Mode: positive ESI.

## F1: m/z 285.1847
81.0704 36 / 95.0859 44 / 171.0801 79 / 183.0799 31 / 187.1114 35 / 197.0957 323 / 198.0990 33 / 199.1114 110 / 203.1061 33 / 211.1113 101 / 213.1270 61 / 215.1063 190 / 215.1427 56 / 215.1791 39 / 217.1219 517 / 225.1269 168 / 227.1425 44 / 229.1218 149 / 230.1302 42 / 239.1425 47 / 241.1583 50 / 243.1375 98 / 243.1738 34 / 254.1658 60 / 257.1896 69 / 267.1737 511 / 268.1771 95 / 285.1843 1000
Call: Fragments with one fitting formula: 95.0859 C7H11+. RT 57.4 min.

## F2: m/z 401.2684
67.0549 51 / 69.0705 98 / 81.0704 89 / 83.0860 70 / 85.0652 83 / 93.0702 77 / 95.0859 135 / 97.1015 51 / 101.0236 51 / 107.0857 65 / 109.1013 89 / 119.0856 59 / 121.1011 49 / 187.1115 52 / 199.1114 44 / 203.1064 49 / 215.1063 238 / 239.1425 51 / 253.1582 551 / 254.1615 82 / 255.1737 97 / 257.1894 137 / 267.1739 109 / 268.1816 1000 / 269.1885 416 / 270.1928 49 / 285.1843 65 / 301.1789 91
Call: Fragments with one fitting formula: 119.0856 C9H11+, 109.1013 C8H13+, 107.0857 C8H11+, 101.0236 C4H5O3+, 97.1015 C7H13+, 95.0859 C7H11+, 93.0702 C7H9+. RT 57.5 min.

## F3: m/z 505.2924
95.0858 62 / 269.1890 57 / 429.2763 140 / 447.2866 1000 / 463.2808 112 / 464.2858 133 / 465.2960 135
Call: Fragments with one fitting formula: 95.0858 C7H11+. RT 57.4 min.

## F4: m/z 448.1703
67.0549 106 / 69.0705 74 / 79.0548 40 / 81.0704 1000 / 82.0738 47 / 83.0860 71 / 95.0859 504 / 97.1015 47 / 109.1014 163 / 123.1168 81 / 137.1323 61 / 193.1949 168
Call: Fragments with one fitting formula: 137.1323 C10H17+, 123.1168 C9H15+, 109.1014 C8H13+, 95.0859 C7H11+. RT 57.4 min.

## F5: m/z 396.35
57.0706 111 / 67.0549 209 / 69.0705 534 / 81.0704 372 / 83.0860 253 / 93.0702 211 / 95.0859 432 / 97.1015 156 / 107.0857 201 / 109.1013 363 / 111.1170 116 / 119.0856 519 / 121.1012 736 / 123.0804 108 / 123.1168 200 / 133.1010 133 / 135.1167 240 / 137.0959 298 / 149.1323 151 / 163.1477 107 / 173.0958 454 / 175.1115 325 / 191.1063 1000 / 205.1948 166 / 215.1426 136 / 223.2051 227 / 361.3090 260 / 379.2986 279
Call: Fragments with one fitting formula: 163.1477 C12H19+, 149.1323 C11H17+, 137.0959 C9H13O+, 135.1167 C10H15+, 133.1010 C10H13+, 123.1168 C9H15+, 123.0804 C8H11O+, 121.1012 C9H13+, 119.0856 C9H11+, 111.1170 C8H15+, 109.1013 C8H13+, 107.0857 C8H11+, 97.1015 C7H13+, 95.0859 C7H11+, 93.0702 C7H9+. RT 57.5 min.

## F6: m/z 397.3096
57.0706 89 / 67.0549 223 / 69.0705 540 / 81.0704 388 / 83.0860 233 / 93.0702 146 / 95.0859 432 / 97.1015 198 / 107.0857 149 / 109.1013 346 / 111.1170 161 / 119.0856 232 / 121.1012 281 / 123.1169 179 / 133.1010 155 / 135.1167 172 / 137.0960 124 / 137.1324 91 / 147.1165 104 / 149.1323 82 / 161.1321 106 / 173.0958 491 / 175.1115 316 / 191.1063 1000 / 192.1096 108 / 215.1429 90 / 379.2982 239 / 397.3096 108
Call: Fragments with one fitting formula: 161.1321 C12H17+, 149.1323 C11H17+, 147.1165 C11H15+, 137.1324 C10H17+, 137.0960 C9H13O+, 135.1167 C10H15+, 133.1010 C10H13+, 123.1169 C9H15+, 121.1012 C9H13+, 119.0856 C9H11+, 111.1170 C8H15+, 109.1013 C8H13+, 107.0857 C8H11+, 97.1015 C7H13+, 95.0859 C7H11+, 93.0702 C7H9+. RT 57.4 min.

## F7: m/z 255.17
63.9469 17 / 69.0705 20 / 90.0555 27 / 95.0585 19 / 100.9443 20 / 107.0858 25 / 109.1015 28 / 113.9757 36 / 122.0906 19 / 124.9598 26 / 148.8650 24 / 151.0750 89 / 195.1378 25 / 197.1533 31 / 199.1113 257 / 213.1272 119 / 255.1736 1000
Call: Fragments with one fitting formula: 109.1015 C8H13+, 107.0858 C8H11+. RT 57.4 min.

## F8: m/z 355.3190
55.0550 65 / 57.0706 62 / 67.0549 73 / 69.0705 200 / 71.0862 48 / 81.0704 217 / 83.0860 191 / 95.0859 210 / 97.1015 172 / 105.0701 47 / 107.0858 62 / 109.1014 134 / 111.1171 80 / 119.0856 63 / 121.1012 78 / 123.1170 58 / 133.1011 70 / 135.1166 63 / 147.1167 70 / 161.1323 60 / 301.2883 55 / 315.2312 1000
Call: Fragments with one fitting formula: 147.1167 C11H15+, 135.1166 C10H15+, 133.1011 C10H13+, 123.1170 C9H15+, 121.1012 C9H13+, 119.0856 C9H11+, 111.1171 C8H15+, 109.1014 C8H13+, 107.0858 C8H11+, 97.1015 C7H13+, 95.0859 C7H11+. RT 57.4 min.

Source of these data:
Species: Aspergillus wentii
Acquired on: Q Exactive
Data set: FAC-MS A terreus
